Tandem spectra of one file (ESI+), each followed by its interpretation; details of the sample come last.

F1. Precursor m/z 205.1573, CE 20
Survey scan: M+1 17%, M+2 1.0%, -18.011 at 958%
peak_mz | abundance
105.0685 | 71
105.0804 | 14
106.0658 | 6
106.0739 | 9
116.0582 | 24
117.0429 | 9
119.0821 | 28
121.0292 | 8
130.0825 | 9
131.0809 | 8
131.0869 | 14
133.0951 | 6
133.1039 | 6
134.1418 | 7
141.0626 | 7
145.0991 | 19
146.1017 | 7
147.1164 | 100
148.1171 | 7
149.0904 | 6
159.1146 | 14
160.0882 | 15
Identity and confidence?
Ion formula C14H21O+; adduct and structure open. RT 0.9 min.

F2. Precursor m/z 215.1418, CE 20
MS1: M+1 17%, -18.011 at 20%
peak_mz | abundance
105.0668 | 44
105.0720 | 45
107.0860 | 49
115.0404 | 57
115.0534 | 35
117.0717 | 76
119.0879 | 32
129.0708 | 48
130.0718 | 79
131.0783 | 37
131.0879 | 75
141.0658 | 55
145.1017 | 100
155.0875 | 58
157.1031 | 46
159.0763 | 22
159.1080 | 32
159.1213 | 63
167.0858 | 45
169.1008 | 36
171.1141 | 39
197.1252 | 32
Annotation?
Ion formula C15H19O+; adduct and structure open. Some main peaks are unassigned, so the spectrum may be mixed. RT 0.9 min.

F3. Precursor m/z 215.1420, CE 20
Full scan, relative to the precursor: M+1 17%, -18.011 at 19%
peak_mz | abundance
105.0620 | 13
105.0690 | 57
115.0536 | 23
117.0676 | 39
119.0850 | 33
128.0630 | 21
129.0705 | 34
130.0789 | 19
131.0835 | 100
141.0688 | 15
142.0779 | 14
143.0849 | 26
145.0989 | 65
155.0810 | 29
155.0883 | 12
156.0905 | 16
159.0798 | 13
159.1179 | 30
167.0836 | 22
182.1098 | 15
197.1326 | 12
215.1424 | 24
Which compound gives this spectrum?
Tentatively C=C1C(=O)OC2CC3(C)CCCC(=C)C3CC12 (C15H20O2, [M+H-H2O]+). RT 0.8 min.

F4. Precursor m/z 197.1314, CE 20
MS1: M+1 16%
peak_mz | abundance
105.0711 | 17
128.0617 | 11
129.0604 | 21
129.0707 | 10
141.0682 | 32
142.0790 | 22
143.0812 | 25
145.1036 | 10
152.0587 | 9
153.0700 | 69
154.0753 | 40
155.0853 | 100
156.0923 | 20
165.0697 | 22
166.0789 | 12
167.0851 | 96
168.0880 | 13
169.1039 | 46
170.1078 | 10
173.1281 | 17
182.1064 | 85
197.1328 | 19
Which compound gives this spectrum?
Ion formula C15H17+; adduct and structure open. RT 0.8 min.

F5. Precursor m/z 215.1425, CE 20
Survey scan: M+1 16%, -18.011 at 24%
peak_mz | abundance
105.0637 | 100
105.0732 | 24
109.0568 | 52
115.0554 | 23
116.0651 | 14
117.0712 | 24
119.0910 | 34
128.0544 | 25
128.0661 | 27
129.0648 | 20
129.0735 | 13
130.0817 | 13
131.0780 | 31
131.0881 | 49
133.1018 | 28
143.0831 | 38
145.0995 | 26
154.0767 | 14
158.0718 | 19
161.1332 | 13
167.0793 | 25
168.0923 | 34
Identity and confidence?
Tentative composition C15H19O+. Some main peaks are unassigned, so the spectrum may be mixed. RT 0.9 min.

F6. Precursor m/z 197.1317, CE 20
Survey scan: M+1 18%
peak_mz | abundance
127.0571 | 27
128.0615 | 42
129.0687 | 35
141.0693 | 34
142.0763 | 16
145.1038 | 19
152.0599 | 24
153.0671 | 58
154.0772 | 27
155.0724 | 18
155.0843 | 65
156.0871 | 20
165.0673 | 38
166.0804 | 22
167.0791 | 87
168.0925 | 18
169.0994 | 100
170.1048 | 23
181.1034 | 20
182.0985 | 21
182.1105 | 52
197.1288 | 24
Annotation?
Ion formula C15H17+; adduct and structure open. This scan alone may not settle the call. Some main peaks are unassigned, so the spectrum may be mixed. RT 0.8 min.

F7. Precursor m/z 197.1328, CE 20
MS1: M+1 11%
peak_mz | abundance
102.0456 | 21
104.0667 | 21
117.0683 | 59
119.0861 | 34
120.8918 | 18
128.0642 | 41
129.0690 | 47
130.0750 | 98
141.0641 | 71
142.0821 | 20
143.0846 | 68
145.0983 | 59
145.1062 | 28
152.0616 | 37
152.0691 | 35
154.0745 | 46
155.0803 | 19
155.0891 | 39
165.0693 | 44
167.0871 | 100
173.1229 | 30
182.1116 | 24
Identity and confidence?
Ion formula C15H17+; adduct and structure open. This ion alone may not settle the call. Some main peaks are unassigned, so the spectrum may be mixed. RT 0.9 min.

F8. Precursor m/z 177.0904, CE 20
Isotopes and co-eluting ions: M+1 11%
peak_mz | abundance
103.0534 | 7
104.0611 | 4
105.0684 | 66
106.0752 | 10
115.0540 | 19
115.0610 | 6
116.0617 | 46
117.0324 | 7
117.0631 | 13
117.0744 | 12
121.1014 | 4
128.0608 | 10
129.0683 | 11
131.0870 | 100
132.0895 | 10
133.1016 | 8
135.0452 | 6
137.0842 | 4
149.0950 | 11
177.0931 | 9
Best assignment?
Ion formula C11H13O2+; adduct and structure open. This scan alone may not settle the call. RT 0.8 min.

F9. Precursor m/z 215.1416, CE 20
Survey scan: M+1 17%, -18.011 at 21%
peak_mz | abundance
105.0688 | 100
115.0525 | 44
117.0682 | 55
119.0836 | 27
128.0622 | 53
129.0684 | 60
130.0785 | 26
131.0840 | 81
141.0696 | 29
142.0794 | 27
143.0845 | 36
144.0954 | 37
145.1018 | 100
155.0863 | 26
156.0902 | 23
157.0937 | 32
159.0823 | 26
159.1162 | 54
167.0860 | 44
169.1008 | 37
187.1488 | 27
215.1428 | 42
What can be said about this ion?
Tentatively C=C1C(=O)OC2CC3(C)CCCC(=C)C3CC12 (C15H20O2, [M+H-H2O]+). RT 0.8 min.

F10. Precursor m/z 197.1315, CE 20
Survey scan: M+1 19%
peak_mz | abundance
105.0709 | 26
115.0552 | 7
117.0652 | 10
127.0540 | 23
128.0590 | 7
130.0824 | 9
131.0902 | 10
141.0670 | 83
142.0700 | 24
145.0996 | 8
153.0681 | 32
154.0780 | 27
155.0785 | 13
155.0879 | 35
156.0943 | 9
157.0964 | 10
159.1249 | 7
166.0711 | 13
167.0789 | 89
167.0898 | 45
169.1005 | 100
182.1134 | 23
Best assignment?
Tentative composition C15H17+. Some main peaks are unassigned, so the spectrum may be mixed. RT 0.9 min.

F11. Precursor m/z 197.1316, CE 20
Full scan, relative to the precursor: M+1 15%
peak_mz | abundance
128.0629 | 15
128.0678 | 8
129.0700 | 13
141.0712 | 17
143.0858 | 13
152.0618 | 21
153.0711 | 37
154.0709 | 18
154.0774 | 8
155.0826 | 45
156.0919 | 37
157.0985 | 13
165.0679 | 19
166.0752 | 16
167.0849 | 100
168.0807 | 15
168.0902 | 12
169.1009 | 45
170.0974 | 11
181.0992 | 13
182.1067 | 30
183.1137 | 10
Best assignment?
Ion formula C15H17+; adduct and structure open. This ion alone may not settle the call. RT 0.8 min.

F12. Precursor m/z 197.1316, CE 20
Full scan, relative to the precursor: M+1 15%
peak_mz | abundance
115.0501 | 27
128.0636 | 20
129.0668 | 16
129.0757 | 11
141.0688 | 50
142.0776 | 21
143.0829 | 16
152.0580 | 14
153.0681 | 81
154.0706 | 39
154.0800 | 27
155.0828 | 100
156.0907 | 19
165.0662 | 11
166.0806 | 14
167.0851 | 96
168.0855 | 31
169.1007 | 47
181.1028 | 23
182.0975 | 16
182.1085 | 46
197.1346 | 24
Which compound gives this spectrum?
Ion formula C15H17+; adduct and structure open. This ion alone may not settle the call. Some main peaks are unassigned, so the spectrum may be mixed. RT 0.8 min.

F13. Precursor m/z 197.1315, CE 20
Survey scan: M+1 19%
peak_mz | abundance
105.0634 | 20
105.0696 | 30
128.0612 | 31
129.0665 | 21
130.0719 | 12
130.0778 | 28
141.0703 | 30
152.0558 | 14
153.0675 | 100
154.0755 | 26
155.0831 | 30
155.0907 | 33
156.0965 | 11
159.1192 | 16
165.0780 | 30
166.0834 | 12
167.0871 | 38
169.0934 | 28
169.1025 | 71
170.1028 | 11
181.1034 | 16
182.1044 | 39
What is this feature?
Tentative composition C15H17+. Some main peaks are unassigned, so the spectrum may be mixed. RT 0.9 min.

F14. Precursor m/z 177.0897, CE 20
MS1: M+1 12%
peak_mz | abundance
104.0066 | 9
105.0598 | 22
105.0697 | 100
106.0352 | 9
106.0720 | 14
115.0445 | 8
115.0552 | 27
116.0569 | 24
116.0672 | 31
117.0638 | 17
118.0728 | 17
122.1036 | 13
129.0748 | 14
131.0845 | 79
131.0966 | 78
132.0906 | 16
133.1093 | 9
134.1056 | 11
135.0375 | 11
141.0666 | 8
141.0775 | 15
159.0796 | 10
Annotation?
Ion formula C11H13O2+; adduct and structure open. Some main peaks are unassigned, so the spectrum may be mixed. RT 0.8 min.

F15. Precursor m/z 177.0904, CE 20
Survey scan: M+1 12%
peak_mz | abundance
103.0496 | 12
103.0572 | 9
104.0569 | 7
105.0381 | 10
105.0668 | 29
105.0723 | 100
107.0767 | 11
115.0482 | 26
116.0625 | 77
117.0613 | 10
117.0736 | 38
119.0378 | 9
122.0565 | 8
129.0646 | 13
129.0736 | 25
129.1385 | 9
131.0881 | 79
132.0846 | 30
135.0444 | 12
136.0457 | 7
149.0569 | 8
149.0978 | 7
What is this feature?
Tentative composition C11H13O2+. Some main peaks are unassigned, so the spectrum may be mixed. RT 0.9 min.

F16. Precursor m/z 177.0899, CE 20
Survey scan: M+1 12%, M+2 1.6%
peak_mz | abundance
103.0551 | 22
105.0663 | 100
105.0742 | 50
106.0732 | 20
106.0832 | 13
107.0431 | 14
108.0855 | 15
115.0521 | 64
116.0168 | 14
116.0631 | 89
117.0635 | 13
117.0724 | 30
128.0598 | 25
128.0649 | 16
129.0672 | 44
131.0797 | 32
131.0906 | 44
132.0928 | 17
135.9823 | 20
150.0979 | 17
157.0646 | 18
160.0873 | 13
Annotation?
Tentative composition C11H13O2+. Some main peaks are unassigned, so the spectrum may be mixed. RT 0.9 min.

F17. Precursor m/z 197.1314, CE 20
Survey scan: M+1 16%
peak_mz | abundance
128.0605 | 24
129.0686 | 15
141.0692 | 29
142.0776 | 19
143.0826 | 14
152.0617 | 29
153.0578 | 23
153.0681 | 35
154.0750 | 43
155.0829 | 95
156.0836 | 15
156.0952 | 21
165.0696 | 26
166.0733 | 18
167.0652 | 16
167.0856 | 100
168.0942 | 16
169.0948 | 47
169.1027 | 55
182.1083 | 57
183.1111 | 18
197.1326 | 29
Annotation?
Ion formula C15H17+; adduct and structure open. This ion alone may not settle the call. Some main peaks are unassigned, so the spectrum may be mixed. RT 0.8 min.

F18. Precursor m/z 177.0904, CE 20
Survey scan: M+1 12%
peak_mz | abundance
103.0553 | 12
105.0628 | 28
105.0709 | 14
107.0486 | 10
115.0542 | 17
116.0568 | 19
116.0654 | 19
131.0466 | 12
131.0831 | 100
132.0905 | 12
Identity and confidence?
C11H13O2+; most likely C11H12O2 as [M+H]+. No structure assigned. RT 0.8 min.

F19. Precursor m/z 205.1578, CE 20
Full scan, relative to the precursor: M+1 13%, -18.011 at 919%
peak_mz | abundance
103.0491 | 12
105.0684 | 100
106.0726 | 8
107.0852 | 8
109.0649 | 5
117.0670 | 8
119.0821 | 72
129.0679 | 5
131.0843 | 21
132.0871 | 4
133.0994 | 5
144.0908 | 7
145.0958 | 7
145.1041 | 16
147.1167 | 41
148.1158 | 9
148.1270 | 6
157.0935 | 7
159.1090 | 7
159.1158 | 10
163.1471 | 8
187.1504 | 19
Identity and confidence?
Ion formula C14H21O+; adduct and structure open. This ion alone may not settle the call. RT 0.8 min.

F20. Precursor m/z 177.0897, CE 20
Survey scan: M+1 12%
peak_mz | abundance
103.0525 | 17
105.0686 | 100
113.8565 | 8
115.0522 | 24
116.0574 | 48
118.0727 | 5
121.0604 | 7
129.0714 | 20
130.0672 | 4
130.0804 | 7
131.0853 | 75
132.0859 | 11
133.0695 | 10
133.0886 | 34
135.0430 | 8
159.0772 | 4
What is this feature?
Ion formula C11H13O2+; adduct and structure open. This scan alone may not settle the call. RT 0.8 min.

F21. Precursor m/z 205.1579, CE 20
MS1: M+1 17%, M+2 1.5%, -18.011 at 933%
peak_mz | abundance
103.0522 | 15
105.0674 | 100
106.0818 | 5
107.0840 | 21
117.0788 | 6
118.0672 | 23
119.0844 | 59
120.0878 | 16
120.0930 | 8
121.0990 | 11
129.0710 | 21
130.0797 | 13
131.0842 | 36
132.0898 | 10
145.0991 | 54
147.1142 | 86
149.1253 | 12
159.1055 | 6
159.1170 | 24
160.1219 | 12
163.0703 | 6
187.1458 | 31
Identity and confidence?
Ion formula C14H21O+; adduct and structure open. This ion alone may not settle the call. Some main peaks are unassigned, so the spectrum may be mixed. RT 0.9 min.

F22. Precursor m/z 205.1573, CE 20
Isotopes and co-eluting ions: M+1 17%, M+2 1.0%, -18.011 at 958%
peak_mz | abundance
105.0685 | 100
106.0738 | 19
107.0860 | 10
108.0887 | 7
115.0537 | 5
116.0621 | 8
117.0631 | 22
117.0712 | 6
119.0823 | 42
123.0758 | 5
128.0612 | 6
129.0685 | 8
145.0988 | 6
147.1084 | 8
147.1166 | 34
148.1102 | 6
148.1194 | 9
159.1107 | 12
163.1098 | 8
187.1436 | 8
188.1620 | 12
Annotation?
Ion formula C14H21O+; adduct and structure open. This ion alone may not settle the call. RT 0.9 min.

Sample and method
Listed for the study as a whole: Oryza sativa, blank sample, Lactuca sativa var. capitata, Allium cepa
Acquired on: Waters Xevo G2 Q-Tof
Sample: tissue: leaf; organism: Laurus nobilis
Project: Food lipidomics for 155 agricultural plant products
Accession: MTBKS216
